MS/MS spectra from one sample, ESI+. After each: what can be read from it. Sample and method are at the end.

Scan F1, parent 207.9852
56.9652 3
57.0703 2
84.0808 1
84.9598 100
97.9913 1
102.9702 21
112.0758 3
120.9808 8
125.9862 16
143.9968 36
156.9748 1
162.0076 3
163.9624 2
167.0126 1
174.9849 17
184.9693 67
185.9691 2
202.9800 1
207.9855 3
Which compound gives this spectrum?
Likely inorganic or metal-containing ion. It comes off at 5.0 min.

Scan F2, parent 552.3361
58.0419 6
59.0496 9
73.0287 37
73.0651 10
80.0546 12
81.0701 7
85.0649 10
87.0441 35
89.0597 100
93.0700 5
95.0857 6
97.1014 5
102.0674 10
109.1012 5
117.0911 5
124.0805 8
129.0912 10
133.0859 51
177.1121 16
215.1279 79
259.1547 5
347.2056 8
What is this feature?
C26H50NO11+; most likely C26H46O11 as [M+NH4]+. No structure assigned. It comes off at 5.0 min.
Fragment ions: 59.0496 = C3H7O+; 73.0287 = C3H5O2+; 73.0651 = C4H9O+; 81.0701 = C6H9+; 85.0649 = C5H9O+; 87.0441 = C4H7O2+; 89.0597 = C4H9O2+; 93.0700 = C7H9+; 95.0857 = C7H11+; 97.1014 = C7H13+; 109.1012 = C8H13+; 117.0911 = C6H13O2+; 129.0912 = C7H13O2+; 215.1279 = C11H19O4+; 259.1547 = C13H23O5+; 347.2056 = C17H31O7+

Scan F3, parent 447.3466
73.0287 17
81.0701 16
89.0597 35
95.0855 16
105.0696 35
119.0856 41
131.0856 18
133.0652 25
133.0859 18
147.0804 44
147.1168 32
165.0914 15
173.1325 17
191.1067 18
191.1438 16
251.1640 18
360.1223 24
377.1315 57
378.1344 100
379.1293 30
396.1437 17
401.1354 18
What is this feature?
Best ion formula, uncertain: C28H47O4+. It comes off at 5.1 min.
Fragment ions: 73.0287 = C3H5O2+; 81.0701 = C6H9+; 95.0855 = C7H11+; 105.0696 = C8H9+; 119.0856 = C9H11+; 131.0856 = C10H11+; 133.0652 = C9H9O+; 147.0804 = C10H11O+; 147.1168 = C11H15+; 165.0914 = C10H13O2+; 173.1325 = C13H17+; 191.1067 = C12H15O2+; 191.1438 = C13H19O+; 251.1640 = C15H23O3+

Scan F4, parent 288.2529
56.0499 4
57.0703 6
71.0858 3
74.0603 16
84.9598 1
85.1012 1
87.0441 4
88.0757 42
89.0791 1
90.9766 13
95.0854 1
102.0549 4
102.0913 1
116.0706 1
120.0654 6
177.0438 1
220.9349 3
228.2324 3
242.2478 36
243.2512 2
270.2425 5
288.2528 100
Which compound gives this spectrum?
C16H34NO3+; most likely C16H33NO3 as [M+H]+. No structure assigned. Class: Carboxylic acids and derivatives. It comes off at 5.1 min.
Fragment ions: 56.0499 = C3H6N+; 57.0703 = C4H9+; 71.0858 = C5H11+; 74.0603 = C3H8NO+; 87.0441 = C4H7O2+; 88.0757 = C4H10NO+; 102.0549 = C4H8NO2+; 120.0654 = C4H10NO3+; 228.2324 = C14H30NO+; 242.2478 = C15H32NO+; 270.2425 = C16H32NO2+; 288.2528 = C16H34NO3+ (precursor)
Ranked candidates for C16H33NO3 [M+H]+: 2-[dodecyl(2-hydroxyethyl)amino]acetic acid, CCCCCCCCCCCCN(CCO)CC(=O)O, p=25%; not listed, p=75%

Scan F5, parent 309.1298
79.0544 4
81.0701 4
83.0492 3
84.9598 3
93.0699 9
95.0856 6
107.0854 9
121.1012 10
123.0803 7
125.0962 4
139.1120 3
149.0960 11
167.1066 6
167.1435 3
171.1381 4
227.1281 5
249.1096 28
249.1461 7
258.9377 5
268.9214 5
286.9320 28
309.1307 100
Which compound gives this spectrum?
C14H22NaO6+; most likely C14H22O6 as [M+Na]+. No structure assigned. It comes off at 5.1 min.
Fragment ions: 79.0544 = C6H7+; 81.0701 = C6H9+; 83.0492 = C5H7O+; 93.0699 = C7H9+; 95.0856 = C7H11+; 107.0854 = C8H11+; 121.1012 = C9H13+; 123.0803 = C8H11O+; 125.0962 = C8H13O+; 139.1120 = C9H15O+; 149.0960 = C10H13O+; 167.1066 = C10H15O2+; 167.1435 = C11H19O+; 171.1381 = C10H19O2+; 227.1281 = C12H19O4+; 249.1096 = C12H18NaO4+; 309.1307 = C14H22NaO6+ (precursor)

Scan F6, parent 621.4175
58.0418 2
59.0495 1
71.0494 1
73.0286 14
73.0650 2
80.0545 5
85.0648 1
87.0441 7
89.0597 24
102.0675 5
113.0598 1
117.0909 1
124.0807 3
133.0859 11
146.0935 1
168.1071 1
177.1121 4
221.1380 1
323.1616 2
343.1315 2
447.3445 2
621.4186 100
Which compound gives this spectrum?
[M+Na]+ of C30H62O11; best candidate, uncertain: PPG (10), CC(O)COC(C)COC(C)COC(C)COC(C)COC(C)COC(C)COC(C)COC(C)COC(C)CO. Class: Organooxygen compounds. Another ion of the same compound would help confirm this. It comes off at 5.2 min.
Fragment ions: 59.0495 = C3H7O+; 73.0286 = C3H5O2+; 73.0650 = C4H9O+; 85.0648 = C5H9O+; 87.0441 = C4H7O2+; 89.0597 = C4H9O2+; 221.1380 = C10H21O5+; 447.3445 = C28H47O4+; 621.4186 = C30H62NaO11+ (precursor)

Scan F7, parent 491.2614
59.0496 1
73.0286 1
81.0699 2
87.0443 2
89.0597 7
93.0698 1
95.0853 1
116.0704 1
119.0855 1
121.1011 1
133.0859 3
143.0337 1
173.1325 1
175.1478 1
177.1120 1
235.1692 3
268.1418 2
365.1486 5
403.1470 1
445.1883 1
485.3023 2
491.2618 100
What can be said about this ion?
By mass alone: 173.1325 C13H17+, 121.1011 C9H13+, 119.0855 C9H11+, 116.0704 C5H10NO2+, 95.0853 C7H11+, 93.0698 C7H9+, 89.0597 C4H9O2+, 87.0443 C4H7O2+, 81.0699 C6H9+, 73.0286 C3H5O2+, 59.0496 C3H7O+. Commonly read as 89.0597 (polyethylene glycol unit), though other structures fit. No formula scored well. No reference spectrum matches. It comes off at 5.2 min.

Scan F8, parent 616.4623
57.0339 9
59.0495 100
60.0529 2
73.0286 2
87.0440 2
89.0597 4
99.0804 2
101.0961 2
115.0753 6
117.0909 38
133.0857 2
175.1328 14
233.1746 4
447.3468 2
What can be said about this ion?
Likely PPG (10), CC(O)COC(C)COC(C)COC(C)COC(C)COC(C)COC(C)COC(C)COC(C)COC(C)CO (C30H62O11, [M+NH4]+). Class: Organooxygen compounds. It comes off at 5.2 min.
Fragment ions: 57.0339 = C3H5O+; 59.0495 = C3H7O+; 115.0753 = C6H11O2+; 117.0909 = C6H13O2+; 175.1328 = C9H19O3+; 233.1746 = C12H25O4+
Ranked candidates for C30H62O11 [M+NH4]+: PPG (10), CC(O)COC(C)COC(C)COC(C)COC(C)COC(C)COC(C)COC(C)COC(C)COC(C)CO, p=81%; CC(O)COC(C)COC(C)COC(C)COC(C)COCC(C)OCC(C)OCC(C)OCC(C)OCC(C)O, p=6%; not listed, p=13%

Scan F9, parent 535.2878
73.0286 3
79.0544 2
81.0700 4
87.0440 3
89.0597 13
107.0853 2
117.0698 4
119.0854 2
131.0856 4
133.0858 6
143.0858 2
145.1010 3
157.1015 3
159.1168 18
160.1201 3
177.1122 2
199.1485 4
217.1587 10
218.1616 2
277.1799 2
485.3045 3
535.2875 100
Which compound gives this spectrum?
By mass alone: 159.1168 C12H15+, 157.1015 C12H13+, 145.1010 C11H13+, 143.0858 C11H11+, 131.0856 C10H11+, 119.0854 C9H11+, 117.0698 C9H9+, 107.0853 C8H11+, 89.0597 C4H9O2+, 87.0440 C4H7O2+, 81.0700 C6H9+, 79.0544 C6H7+, 73.0286 C3H5O2+. Commonly read as 89.0597 (polyethylene glycol unit), though other structures fit. No formula scored well. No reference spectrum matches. It comes off at 5.2 min.

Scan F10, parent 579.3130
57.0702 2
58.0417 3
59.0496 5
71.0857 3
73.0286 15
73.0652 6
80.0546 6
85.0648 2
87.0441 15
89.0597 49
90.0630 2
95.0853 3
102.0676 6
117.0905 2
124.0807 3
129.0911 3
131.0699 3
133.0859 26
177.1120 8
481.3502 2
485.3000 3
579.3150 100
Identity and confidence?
Best ion formula, uncertain: C26H52KO11+. Another ion of the same compound would help confirm this. It comes off at 5.2 min.
Fragment ions: 57.0702 = C4H9+; 59.0496 = C3H7O+; 71.0857 = C5H11+; 73.0286 = C3H5O2+; 73.0652 = C4H9O+; 85.0648 = C5H9O+; 87.0441 = C4H7O2+; 89.0597 = C4H9O2+; 95.0853 = C7H11+; 117.0905 = C6H13O2+; 129.0911 = C7H13O2+; 131.0699 = C6H11O3+; 579.3150 = C26H52KO11+ (precursor)

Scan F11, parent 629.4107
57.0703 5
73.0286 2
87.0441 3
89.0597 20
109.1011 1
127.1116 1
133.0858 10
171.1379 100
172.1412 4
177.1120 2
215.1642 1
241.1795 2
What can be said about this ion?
[M+H]+ of C30H60O13; best candidate, uncertain: CCCCCCCC(=O)OCCOCCOCCOCCOCCOCCOCCOCCOCCOCCOCCO. Class: Fatty Acyls. It comes off at 5.3 min.
Fragment ions: 57.0703 = C4H9+; 89.0597 = C4H9O2+; 171.1379 = C10H19O2+
Ranked candidates for C30H60O13 [M+H]+: CCCCCCCC(=O)OCCOCCOCCOCCOCCOCCOCCOCCOCCOCCOCCO, p=68%; CCCCC(CC)C(=O)OCCOCCOCCOCCOCCOCCOCCOCCOCCOCCOCCO, p=7%; not listed, p=25%

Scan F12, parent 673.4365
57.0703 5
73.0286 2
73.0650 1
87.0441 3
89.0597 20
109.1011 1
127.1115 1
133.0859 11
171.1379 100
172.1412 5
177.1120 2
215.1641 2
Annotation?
[M+H]+ of C32H64O14; best candidate, uncertain: CCCCCCCC(=O)OCCOCCOCCOCCOCCOCCOCCOCCOCCOCCOCCOCCO. Class: Fatty Acyls. It comes off at 5.3 min.
Fragment ions: 57.0703 = C4H9+; 89.0597 = C4H9O2+; 171.1379 = C10H19O2+
Ranked candidates for C32H64O14 [M+H]+: CCCCCCCC(=O)OCCOCCOCCOCCOCCOCCOCCOCCOCCOCCOCCOCCO, p=69%; CCCCC(CC)C(=O)OCCOCCOCCOCCOCCOCCOCCOCCOCCOCCOCCOCCO, p=8%; not listed, p=23%

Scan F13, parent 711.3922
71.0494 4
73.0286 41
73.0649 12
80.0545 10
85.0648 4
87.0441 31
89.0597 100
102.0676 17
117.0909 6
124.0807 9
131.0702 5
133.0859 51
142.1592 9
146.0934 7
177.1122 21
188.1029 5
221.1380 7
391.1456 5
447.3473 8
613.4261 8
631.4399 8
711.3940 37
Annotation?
[M+K]+ of C32H64O14; best candidate, uncertain: CCCCCCCC(=O)OCCOCCOCCOCCOCCOCCOCCOCCOCCOCCOCCOCCO. Another ion of the same compound would help confirm this. It comes off at 5.3 min.
Fragment ions: 71.0494 = C4H7O+; 73.0286 = C3H5O2+; 73.0649 = C4H9O+; 85.0648 = C5H9O+; 87.0441 = C4H7O2+; 89.0597 = C4H9O2+; 117.0909 = C6H13O2+; 131.0702 = C6H11O3+; 221.1380 = C10H21O5+; 711.3940 = C32H64KO14+ (precursor)

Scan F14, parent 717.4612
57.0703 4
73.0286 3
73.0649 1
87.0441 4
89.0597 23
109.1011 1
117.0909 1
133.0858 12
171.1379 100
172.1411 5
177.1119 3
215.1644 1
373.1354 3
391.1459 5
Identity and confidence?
Likely CCCCCCCC(=O)OCCOCCOCCOCCOCCOCCOCCOCCOCCOCCOCCOCCOCCO (C34H68O15, [M+H]+). It comes off at 5.3 min.
Fragment ions: 57.0703 = C4H9+ from *CCCC; 87.0441 = C4H7O2+; 89.0597 = C4H9O2+ from *CCOCCO; 171.1379 = C10H19O2+ from *CCOC(=O)CCCCCCC
Ranked candidates for C34H68O15 [M+H]+: CCCCCCCC(=O)OCCOCCOCCOCCOCCOCCOCCOCCOCCOCCOCCOCCOCCO, p=73%; not listed, p=27%

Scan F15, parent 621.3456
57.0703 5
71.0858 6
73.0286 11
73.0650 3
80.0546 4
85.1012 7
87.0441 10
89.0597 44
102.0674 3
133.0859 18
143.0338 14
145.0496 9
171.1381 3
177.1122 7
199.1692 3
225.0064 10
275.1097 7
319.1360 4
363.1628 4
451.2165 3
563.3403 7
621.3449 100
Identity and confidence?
Best ion formula, uncertain: C28H54NaO13+. It comes off at 5.3 min.
Fragment ions: 57.0703 = C4H9+; 71.0858 = C5H11+; 73.0286 = C3H5O2+; 73.0650 = C4H9O+; 85.1012 = C6H13+; 87.0441 = C4H7O2+; 89.0597 = C4H9O2+; 143.0338 = C6H7O4+; 145.0496 = C6H9O4+; 171.1381 = C10H19O2+; 199.1692 = C12H23O2+; 275.1097 = C10H20NaO7+; 319.1360 = C12H24NaO8+; 363.1628 = C14H28NaO9+; 621.3449 = C28H54NaO13+ (precursor)
Ranked candidates for C28H54O13 [M+Na]+: CCCCCCCC(=O)OCCOCCOCCOCCOCCOCCOCCOCCOCCOCC(=O)O, p=38%; CCCCC(CC)C(=O)OCCOCCOCCOCCOCCOCCOCCOCCOCCOCC(=O)O, p=9%; not listed, p=53%

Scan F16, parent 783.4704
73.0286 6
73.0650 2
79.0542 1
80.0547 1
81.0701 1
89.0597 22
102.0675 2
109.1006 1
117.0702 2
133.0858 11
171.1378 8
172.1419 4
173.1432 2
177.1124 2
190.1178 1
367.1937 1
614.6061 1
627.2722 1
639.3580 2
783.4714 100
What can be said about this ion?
[M+Na]+ of C36H72O16; best candidate, uncertain: CCCCCCCC(=O)OCCOCCOCCOCCOCCOCCOCCOCCOCCOCCOCCOCCOCCOCCO. Class: Fatty Acyls. Another ion of the same compound would help confirm this. It comes off at 5.3 min.
Fragment ions: 73.0286 = C3H5O2+; 73.0650 = C4H9O+; 79.0542 = C6H7+; 81.0701 = C6H9+; 89.0597 = C4H9O2+; 109.1006 = C8H13+; 117.0702 = C9H9+; 171.1378 = C10H19O2+; 639.3580 = C28H56NaO14+; 783.4714 = C36H72NaO16+ (precursor)

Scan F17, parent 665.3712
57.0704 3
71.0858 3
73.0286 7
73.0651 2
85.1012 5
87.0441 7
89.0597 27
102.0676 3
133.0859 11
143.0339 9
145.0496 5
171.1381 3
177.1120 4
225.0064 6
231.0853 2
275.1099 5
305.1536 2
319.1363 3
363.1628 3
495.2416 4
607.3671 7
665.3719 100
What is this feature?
C30H58NaO14+; most likely C30H58O14 as [M+Na]+. No structure assigned. It comes off at 5.3 min.
Fragment ions: 57.0704 = C4H9+; 71.0858 = C5H11+; 73.0286 = C3H5O2+; 73.0651 = C4H9O+; 85.1012 = C6H13+; 87.0441 = C4H7O2+; 89.0597 = C4H9O2+; 143.0339 = C6H7O4+; 145.0496 = C6H9O4+; 171.1381 = C10H19O2+; 231.0853 = C10H15O6+; 275.1099 = C10H20NaO7+; 305.1536 = C21H21O2+; 319.1363 = C12H24NaO8+; 363.1628 = C14H28NaO9+; 665.3719 = C30H58NaO14+ (precursor)
Ranked candidates for C30H58O14 [M+Na]+: CCCCCCCC(=O)OCCOCCOCCOCCOCCOCCOCCOCCOCCOCCOCC(=O)O, p=38%; CCCCC(CC)C(=O)OCCOCCOCCOCCOCCOCCOCCOCCOCCOCCOCC(=O)O, p=13%; not listed, p=49%

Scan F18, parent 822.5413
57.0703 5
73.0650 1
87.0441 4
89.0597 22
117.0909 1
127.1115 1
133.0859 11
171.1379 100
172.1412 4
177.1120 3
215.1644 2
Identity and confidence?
Likely CCCCCCCC(=O)OCCOCCOCCOCCOCCOCCOCCOCCOCCOCCOCCOCCOCCOCCOCCO (C38H76O17, [M+NH4]+). It comes off at 5.3 min.
Fragment ions: 57.0703 = C4H9+ from *CCCC; 89.0597 = C4H9O2+ from *CCOCCO; 171.1379 = C10H19O2+ from *CCOC(=O)CCCCCCC
Ranked candidates for C38H76O17 [M+NH4]+: CCCCCCCC(=O)OCCOCCOCCOCCOCCOCCOCCOCCOCCOCCOCCOCCOCCOCCOCCO, p=73%; CCCCC(CC)C(=O)OCCOCCOCCOCCOCCOCCOCCOCCOCCOCCOCCOCCOCCOCCOCCO, p=4%; not listed, p=23%

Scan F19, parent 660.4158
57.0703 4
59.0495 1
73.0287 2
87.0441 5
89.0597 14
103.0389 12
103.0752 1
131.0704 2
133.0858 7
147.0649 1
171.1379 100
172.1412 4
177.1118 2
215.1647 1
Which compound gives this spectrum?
Likely CCCCCCCC(=O)OCCOCCOCCOCCOCCOCCOCCOCCOCCOCCOCC(=O)O (C30H58O14, [M+NH4]+). Class: Carboxylic acids and derivatives. It comes off at 5.3 min.
Fragment ions: 87.0441 = C4H7O2+; 89.0597 = C4H9O2+; 103.0389 = C4H7O3+ from *CCOCC(=O)O; 171.1379 = C10H19O2+ from *CCOC(=O)CCCCCCC
Ranked candidates for C30H58O14 [M+NH4]+: CCCCCCCC(=O)OCCOCCOCCOCCOCCOCCOCCOCCOCCOCCOCC(=O)O, p=72%; not listed, p=28%

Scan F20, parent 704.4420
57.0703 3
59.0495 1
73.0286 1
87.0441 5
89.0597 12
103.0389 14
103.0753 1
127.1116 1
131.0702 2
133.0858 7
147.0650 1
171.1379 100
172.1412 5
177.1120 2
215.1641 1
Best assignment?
[M+NH4]+ of C32H62O15; best candidate, uncertain: CCCCCCCC(=O)OCCOCCOCCOCCOCCOCCOCCOCCOCCOCCOCCOCC(=O)O. Class: Carboxylic acids and derivatives. It comes off at 5.3 min.
Fragment ions: 87.0441 = C4H7O2+; 89.0597 = C4H9O2+; 103.0389 = C4H7O3+; 171.1379 = C10H19O2+
Ranked candidates for C32H62O15 [M+NH4]+: CCCCCCCC(=O)OCCOCCOCCOCCOCCOCCOCCOCCOCCOCCOCCOCC(=O)O, p=54%; CCCCCCCC(=O)OCCOC(=O)COCCOCCOCCOCCOCCOCCOCCOCCOCCOCCO (in silico), p=3%; not listed, p=43%

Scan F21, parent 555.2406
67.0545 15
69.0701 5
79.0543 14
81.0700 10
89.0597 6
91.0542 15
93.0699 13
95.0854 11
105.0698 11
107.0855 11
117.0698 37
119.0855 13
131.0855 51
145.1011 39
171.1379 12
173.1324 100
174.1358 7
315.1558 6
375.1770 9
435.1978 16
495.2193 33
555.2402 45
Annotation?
C25H40NaO12+; most likely C25H40O12 as [M+Na]+. No structure assigned. Another ion of the same compound would help confirm this. It comes off at 5.3 min.
Fragment ions: 67.0545 = C5H7+; 69.0701 = C5H9+; 79.0543 = C6H7+; 81.0700 = C6H9+; 89.0597 = C4H9O2+; 91.0542 = C7H7+; 93.0699 = C7H9+; 95.0854 = C7H11+; 105.0698 = C8H9+; 107.0855 = C8H11+; 117.0698 = C9H9+; 119.0855 = C9H11+; 131.0855 = C10H11+; 145.1011 = C11H13+; 171.1379 = C10H19O2+; 173.1324 = C13H17+; 315.1558 = C17H24NaO4+; 375.1770 = C19H28NaO6+; 435.1978 = C21H32NaO8+; 495.2193 = C23H36NaO10+; 555.2402 = C25H40NaO12+ (precursor)

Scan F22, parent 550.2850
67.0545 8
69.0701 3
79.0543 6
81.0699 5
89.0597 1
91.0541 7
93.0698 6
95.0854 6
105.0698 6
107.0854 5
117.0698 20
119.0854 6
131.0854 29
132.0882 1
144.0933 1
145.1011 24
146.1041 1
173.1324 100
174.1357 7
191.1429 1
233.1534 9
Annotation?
C25H44NO12+; most likely C25H40O12 as [M+NH4]+. No structure assigned. It comes off at 5.3 min.
Fragment ions: 67.0545 = C5H7+; 79.0543 = C6H7+; 81.0699 = C6H9+; 91.0541 = C7H7+; 93.0698 = C7H9+; 95.0854 = C7H11+; 105.0698 = C8H9+; 107.0854 = C8H11+; 117.0698 = C9H9+; 119.0854 = C9H11+; 131.0854 = C10H11+; 145.1011 = C11H13+; 173.1324 = C13H17+; 233.1534 = C15H21O2+

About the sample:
Source: Homo sapiens
Mass spectrometer: Q Exactive
Study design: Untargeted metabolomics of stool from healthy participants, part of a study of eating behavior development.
Sample metadata: material: stool; method: C18 RP-UHPLC, Q Exactive, positive mode; clinical group: healthy; extract: ethanol-water (9:1)
Dataset: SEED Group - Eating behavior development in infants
